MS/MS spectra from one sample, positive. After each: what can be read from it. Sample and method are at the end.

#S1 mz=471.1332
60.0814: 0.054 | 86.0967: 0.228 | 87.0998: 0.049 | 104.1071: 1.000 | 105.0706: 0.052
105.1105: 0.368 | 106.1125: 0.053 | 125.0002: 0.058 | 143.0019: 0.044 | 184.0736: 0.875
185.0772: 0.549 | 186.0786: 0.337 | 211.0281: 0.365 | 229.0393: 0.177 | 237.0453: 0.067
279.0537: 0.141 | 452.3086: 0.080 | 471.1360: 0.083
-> Small ions: 105.0706 C8H9+, 104.1071 C5H14NO+, 86.0967 C5H12N+, 60.0814 C3H10N+. Commonly read as 104.1071 (choline), though other structures fit. Retention time: 339 s.

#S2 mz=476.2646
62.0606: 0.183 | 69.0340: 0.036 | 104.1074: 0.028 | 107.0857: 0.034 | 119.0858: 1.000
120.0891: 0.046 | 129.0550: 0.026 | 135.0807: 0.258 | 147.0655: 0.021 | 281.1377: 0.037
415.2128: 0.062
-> Ranked ion formulas (unconfirmed): C26H38NO7+ 0.85. If C26H38NO7+: fragments: 415.2128 C24H31O6+, 135.0807 C9H11O+, 119.0858 C9H11+. Retention time: 334 s.

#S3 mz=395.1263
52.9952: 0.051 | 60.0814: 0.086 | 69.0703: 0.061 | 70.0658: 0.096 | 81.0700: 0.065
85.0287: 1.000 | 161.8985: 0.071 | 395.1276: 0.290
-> Small ions: 85.0287 C4H5O2+, 81.0700 C6H9+, 70.0658 C4H8N+, 69.0703 C5H9+, 60.0814 C3H10N+. Commonly read as 85.0287 (the acylcarnitine marker), though other structures fit. Retention time: 352 s.

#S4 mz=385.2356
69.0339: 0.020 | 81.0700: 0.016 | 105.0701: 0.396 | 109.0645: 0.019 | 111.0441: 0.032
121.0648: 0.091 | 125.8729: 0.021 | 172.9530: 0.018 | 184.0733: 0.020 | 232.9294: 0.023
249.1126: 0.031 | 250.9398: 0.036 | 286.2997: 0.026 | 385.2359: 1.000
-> Tentative composition C22H34NaO4+. This scan alone may not settle the call. Retention time: 346 s.

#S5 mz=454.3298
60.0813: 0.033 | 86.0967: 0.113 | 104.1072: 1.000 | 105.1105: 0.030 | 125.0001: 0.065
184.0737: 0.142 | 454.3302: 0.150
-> Fragment formulas: 184.0737 C5H15NO4P+, 104.1072 C5H14NO+, 86.0967 C5H12N+. Likely the lipid LPC O-14:0 (C22H48NO6P, [M+H]+). Retention time: 346 s.

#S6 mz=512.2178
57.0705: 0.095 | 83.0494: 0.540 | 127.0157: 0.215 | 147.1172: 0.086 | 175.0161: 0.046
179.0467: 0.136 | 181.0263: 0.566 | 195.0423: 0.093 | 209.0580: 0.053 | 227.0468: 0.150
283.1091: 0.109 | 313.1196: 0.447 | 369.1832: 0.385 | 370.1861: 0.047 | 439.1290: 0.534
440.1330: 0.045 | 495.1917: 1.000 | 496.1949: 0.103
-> Mass differences fit NH3 to 495.1917. Ranked ion formulas (unconfirmed): C21H40NO9P2+ 0.79; C26H34F3NO4P+ 0.14. If C21H40NO9P2+: fragment formulas: 495.1917 C21H37O9P2+, 181.0263 C5H10O5P+, 83.0494 C5H7O+. Retention time: 343 s.

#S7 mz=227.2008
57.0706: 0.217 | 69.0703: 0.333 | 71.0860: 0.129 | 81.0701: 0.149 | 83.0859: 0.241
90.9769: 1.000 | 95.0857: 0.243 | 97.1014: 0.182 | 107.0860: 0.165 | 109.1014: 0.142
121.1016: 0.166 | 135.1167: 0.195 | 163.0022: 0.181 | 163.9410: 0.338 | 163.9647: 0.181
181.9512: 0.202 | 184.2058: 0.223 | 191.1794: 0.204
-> Mass differences fit 2 H2O to 191.1794. Assigned ions: 95.0857 C7H11+, 83.0859 C6H11+, 69.0703 C5H9+, 57.0706 C4H9+. Ion C14H27O2+, likely [M+H]+ of C14H26O2; structure open. Much of the strong signal is not assigned to this ion. Retention time: 337 s.

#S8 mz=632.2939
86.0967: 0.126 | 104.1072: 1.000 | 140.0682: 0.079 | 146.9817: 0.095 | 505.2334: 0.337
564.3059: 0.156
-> Small ions: 104.1072 C5H14NO+, 86.0967 C5H12N+. Commonly read as 104.1072 (choline), though other structures fit. Retention time: 347 s.

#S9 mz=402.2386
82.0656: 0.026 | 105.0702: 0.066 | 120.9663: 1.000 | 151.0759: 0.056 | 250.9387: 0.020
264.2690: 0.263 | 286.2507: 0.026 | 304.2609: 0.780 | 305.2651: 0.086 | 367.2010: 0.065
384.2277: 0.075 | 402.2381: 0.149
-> Mass differences fit H3PO4 to 304.2609. Peaks explained: 384.2277 C18H36NNaO4P+, 304.2609 C18H35NNaO+, 151.0759 C9H11O2+, 105.0702 C8H9+. Composition C18H38NNaO5P+; not identified further. Much of the strong signal is not assigned to this ion. Retention time: 337 s.

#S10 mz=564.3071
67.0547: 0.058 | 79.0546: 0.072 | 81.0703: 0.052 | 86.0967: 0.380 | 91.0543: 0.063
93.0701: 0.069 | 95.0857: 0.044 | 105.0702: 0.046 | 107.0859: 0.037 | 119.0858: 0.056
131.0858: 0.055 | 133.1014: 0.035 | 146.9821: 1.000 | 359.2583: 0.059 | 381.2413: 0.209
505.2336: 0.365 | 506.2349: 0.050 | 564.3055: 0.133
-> Mass differences fit C3H9N to 505.2336. Main product ions: 146.9821 C2H5NaO4P+, 86.0967 C5H12N+. Likely the lipid LPC 20:5 (C28H48NO7P, [M+Na]+). Retention time: 342 s.

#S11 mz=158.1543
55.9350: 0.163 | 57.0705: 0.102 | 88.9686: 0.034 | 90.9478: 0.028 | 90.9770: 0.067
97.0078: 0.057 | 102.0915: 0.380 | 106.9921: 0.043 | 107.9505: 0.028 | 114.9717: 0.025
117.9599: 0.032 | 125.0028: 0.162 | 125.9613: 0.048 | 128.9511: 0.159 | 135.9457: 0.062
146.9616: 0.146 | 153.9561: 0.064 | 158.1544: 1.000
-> Mass differences fit C4H8 to 102.0915. Assigned ions: 102.0915 C5H12NO+, 57.0705 C4H9+. Ion C9H20NO+, likely [M+H]+ of C9H19NO; structure open. Retention time: 335 s.

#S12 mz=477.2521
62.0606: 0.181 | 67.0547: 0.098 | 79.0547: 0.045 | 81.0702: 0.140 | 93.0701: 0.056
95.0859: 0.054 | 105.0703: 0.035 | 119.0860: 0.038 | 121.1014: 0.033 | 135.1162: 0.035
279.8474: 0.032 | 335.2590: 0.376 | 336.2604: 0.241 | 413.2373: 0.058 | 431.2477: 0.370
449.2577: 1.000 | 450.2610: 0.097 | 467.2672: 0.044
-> Mass differences fit CO to 449.2577, CH2O2 to 431.2477. Ranked ion formulas (unconfirmed): C25H38N2O5P+ 0.53. Top candidate: [M+H]+ of C25H37N2O5P. If C25H38N2O5P+: main product ions: 449.2577 C24H38N2O4P+, 431.2477 C24H36N2O3P+, 81.0702 C6H9+, 62.0606 C2H8NO+. Retention time: 341 s.

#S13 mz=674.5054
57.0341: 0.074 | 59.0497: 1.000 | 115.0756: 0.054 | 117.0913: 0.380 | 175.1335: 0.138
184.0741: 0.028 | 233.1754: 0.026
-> Assigned ions: 175.1335 C9H19O3+, 117.0913 C6H13O2+, 115.0756 C6H11O2+, 59.0497 C3H7O+, 57.0341 C3H5O+. [M+NH4]+ of C33H68O12, probably PPG (11), CC(O)COC(C)COC(C)COC(C)COC(C)COC(C)COC(C)COC(C)COC(C)COC(C)COC(C)CO. Class: Organooxygen compounds. Retention time: 337 s.
Candidates for C33H68O12 [M+NH4]+, with the chance of each: 0.83 PPG (11), CC(O)COC(C)COC(C)COC(C)COC(C)COC(C)COC(C)COC(C)COC(C)COC(C)COC(C)CO; 0.17 none of these

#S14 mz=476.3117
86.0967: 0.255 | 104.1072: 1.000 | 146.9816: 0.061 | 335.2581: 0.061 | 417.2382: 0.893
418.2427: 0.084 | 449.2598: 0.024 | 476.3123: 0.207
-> Mass differences fit C3H9N to 417.2382. Main product ions: 417.2382 C19H39NaO6P+, 104.1072 C5H14NO+, 86.0967 C5H12N+. Likely the lipid LPC O-14:0 (C22H48NO6P, [M+Na]+). Retention time: 348 s.

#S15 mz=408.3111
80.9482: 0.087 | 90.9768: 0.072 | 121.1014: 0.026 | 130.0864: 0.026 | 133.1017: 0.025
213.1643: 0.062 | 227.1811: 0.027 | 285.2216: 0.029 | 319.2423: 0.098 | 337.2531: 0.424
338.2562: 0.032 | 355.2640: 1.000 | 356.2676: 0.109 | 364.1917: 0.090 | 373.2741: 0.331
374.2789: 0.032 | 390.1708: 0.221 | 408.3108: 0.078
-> Mass differences fit H2O + NH3 to 373.2741. Fragment formulas: 355.2640 C24H35O2+, 337.2531 C24H33O+. [M+NH4]+ of C24H38O4; probably 7alpha-hydroxy-3-oxo-5beta-cholan-24-oate, CC(CCC(=O)O)C1CCC2C3C(O)CC4CC(=O)CCC4(C)C3CCC12C or a near isomer. Class: Steroids and steroid derivatives. Retention time: 348 s.
Candidates for C24H38O4 [M+NH4]+, with the chance of each: 0.28 12alpha-hydroxy-3-oxo-5beta-cholan-24-oate, CC(CCC(=O)O)C1CCC2C3CCC4CC(=O)CCC4(C)C3CC(O)C12C; 0.21 7alpha-hydroxy-3-oxo-5beta-cholan-24-oate, CC(CCC(=O)O)C1CCC2C3C(O)CC4CC(=O)CCC4(C)C3CCC12C; 0.03 CC(CCC(=O)O)C1CCC2C3CC(=O)C4CC(O)CCC4(C)C3CCC12C; 0.48 none of these

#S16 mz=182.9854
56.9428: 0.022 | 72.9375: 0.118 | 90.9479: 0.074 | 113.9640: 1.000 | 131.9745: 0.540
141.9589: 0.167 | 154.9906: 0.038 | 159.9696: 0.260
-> Reads as inorganic or metal-containing ion. Retention time: 341 s.

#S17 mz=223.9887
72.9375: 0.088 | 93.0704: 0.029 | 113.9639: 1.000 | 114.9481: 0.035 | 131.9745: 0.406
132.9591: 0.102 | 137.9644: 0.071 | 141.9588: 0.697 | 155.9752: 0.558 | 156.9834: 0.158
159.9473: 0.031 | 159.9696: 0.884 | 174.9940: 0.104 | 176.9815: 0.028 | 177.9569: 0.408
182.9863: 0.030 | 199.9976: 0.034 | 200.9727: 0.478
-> Reads as inorganic or metal-containing ion. Retention time: 344 s.

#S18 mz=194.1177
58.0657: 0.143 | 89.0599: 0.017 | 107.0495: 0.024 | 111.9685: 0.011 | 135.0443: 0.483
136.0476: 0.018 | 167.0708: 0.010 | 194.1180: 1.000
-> Mass differences fit C3H9N to 135.0443. Peaks explained: 135.0443 C8H7O2+, 107.0495 C7H7O+, 58.0657 C3H8N+. Tentatively (4-carboxyphenyl)methyl-trimethylazanium, C[N+](C)(C)Cc1ccc(C(=O)O)cc1 (C11H16NO2, [M]+). Retention time: 348 s.
Candidates for C11H16NO2 [M]+, with the chance of each: 0.58 (4-carboxyphenyl)methyl-trimethylazanium, C[N+](C)(C)Cc1ccc(C(=O)O)cc1; 0.06 (3-carboxyphenyl)methyl-trimethylazanium, C[N+](C)(C)Cc1cccc(C(=O)O)c1; 0.36 none of these

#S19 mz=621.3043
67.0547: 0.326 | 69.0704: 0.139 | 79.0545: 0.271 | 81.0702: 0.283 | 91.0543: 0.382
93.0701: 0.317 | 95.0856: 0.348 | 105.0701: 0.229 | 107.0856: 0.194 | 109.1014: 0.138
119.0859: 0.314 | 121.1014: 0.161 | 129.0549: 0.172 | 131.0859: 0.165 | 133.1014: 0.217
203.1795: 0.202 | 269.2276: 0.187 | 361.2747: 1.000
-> Peaks explained: 361.2747 C23H37O3+, 91.0543 C7H7+. A weak lead: LPI 20:4, C29H49O12P, [M+H]+. Retention time: 350 s.

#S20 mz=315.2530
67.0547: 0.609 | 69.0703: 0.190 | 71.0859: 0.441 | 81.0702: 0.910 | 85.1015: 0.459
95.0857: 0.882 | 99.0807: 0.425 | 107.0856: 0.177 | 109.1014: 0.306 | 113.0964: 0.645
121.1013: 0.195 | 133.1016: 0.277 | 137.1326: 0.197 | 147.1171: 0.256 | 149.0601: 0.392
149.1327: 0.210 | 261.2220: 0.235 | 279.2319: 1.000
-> Mass differences fit 2 H2O to 279.2319, 3 H2O to 261.2220. Main product ions: 279.2319 C18H31O2+, 95.0857 C7H11+, 81.0702 C6H9+. Ion C18H35O4+, likely [M+H]+ of C18H34O4; structure open. Class: Fatty Acyls. Retention time: 334 s.

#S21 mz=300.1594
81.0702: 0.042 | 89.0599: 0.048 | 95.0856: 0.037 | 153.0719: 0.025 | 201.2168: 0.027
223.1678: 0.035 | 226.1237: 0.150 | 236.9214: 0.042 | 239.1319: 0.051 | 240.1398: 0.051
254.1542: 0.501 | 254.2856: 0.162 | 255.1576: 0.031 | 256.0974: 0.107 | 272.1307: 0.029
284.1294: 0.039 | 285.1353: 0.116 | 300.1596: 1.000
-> Mass differences fit CH2O2 to 254.1542. Tentative composition C18H22NO3+. This scan alone may not settle the call. Retention time: 337 s.

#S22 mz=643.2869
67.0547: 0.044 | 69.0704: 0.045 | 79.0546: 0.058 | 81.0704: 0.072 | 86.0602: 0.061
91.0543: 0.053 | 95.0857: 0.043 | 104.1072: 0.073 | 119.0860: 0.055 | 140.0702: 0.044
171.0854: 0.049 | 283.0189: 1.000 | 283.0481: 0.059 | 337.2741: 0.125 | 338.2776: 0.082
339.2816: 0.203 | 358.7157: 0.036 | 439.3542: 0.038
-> Likely the lipid LPI 20:4 (C29H49O12P, [M+Na]+). This scan alone may not settle the call. Retention time: 351 s.

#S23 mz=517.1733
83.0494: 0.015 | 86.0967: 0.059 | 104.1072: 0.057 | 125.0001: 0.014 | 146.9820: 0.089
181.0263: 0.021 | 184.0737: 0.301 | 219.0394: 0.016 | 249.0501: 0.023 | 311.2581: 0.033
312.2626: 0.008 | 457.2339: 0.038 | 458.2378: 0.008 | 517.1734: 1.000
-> Small ions: 104.1072 C5H14NO+, 86.0967 C5H12N+. Commonly read as 104.1072 (choline), though other structures fit. Retention time: 342 s.

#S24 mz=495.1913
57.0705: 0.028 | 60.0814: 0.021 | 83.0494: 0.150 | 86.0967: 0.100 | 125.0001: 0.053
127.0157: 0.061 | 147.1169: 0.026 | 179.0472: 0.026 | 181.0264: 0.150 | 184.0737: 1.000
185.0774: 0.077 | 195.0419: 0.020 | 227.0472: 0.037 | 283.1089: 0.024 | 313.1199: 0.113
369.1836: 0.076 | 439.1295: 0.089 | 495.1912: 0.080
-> Small ions: 86.0967 C5H12N+, 83.0494 C5H7O+. Retention time: 342 s.

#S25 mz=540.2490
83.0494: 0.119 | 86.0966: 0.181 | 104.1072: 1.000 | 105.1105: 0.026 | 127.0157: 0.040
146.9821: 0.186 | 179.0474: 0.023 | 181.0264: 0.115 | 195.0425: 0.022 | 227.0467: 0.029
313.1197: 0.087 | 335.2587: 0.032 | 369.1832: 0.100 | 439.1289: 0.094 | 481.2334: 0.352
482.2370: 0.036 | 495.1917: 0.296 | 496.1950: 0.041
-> Mass differences fit C2H7N to 495.1917. Small ions: 104.1072 C5H14NO+, 86.0966 C5H12N+, 83.0494 C5H7O+. Commonly read as 104.1072 (choline), 86.0966 (leucine or isoleucine immonium), though other structures fit. Retention time: 344 s.
